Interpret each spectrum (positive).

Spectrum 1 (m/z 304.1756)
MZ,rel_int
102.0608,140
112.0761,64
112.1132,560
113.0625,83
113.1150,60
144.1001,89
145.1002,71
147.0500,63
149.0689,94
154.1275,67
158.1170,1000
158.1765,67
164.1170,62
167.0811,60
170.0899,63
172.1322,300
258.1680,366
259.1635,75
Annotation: Ion formula probably C14H26NO6+. Likely class: Carboxylic acids and derivatives. Retention time: 2.3 min.
Annotated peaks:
  112.0761 C6H10NO+ loss of C8H16O5
  145.1002 C11H13+ loss of C3H13NO6
  158.1170 C8H16NO2+ loss of C6H10O4
  172.1322 C9H18NO2+ loss of C5H8O4

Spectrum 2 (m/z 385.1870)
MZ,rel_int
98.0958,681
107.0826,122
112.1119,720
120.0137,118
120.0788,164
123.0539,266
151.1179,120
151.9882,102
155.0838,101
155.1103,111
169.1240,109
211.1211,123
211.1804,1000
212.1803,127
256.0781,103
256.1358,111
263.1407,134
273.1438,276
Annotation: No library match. No formula scored well. Small ions: 112.1119 C7H14N+, 98.0958 C6H12N+. Retention time: 3.0 min.

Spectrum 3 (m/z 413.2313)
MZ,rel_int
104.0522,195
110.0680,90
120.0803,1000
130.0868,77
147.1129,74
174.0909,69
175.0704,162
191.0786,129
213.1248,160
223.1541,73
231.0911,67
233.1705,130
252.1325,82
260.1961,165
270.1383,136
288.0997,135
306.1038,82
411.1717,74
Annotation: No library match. No formula scored well. Small ions: 147.1129 C6H15N2O2+, 120.0803 C8H10N+. Often a marker: 120.0803 (phenylalanine immonium); isomers are possible. Retention time: 3.2 min.

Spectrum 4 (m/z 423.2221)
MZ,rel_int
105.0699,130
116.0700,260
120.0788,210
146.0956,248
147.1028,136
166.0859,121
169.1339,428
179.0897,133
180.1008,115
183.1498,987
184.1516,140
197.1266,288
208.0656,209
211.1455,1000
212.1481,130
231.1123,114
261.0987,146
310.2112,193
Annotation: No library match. No formula scored well. Small ions: 116.0700 C5H10NO2+, 105.0699 C8H9+. Retention time: 3.3 min.

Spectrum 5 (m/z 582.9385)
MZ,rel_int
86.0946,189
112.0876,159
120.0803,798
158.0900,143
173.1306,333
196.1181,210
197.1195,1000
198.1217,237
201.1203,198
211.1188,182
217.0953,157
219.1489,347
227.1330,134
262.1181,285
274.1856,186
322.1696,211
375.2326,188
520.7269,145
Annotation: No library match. No formula scored well. Small ions: 120.0803 C8H10N+. Often a marker: 120.0803 (phenylalanine immonium); isomers are possible. Retention time: 3.4 min.

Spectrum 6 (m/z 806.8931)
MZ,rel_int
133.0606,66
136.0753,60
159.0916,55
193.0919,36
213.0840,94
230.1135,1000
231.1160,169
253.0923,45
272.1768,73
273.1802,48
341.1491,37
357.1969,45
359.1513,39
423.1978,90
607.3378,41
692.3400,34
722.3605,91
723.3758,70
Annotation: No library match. No formula scored well. Small ions: 159.0916 C10H11N2+, 136.0753 C8H10NO+. Retention time: 3.7 min.

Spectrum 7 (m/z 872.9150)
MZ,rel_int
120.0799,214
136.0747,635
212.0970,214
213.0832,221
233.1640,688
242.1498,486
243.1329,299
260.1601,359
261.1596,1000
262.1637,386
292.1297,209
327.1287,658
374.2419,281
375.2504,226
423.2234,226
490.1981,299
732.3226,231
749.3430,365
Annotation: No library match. No formula scored well. Retention time: 4.0 min.

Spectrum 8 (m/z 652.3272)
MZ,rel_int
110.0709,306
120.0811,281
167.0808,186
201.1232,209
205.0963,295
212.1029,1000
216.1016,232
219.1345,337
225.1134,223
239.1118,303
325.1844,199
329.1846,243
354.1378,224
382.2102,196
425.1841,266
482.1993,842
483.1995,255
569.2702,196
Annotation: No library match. No formula scored well. Small ions: 167.0808 C8H11N2O2+, 120.0811 C8H10N+, 110.0709 C5H8N3+. Often a marker: 120.0811 (phenylalanine immonium), 110.0709 (histidine immonium); isomers are possible. Retention time: 4.1 min.

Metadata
Sample origin: Mus musculus
Mass spectrometer: impact
This injection: material: caecum tissue; extract: methanol-water (1:1); health: healthy; method: C18 RP-UHPLC, Bruker Maxis Impact, positive ESI
Title: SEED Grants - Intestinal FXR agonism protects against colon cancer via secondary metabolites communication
Keywords: SEED Grants, Mouse, GNPS, Metabolomics
Accession: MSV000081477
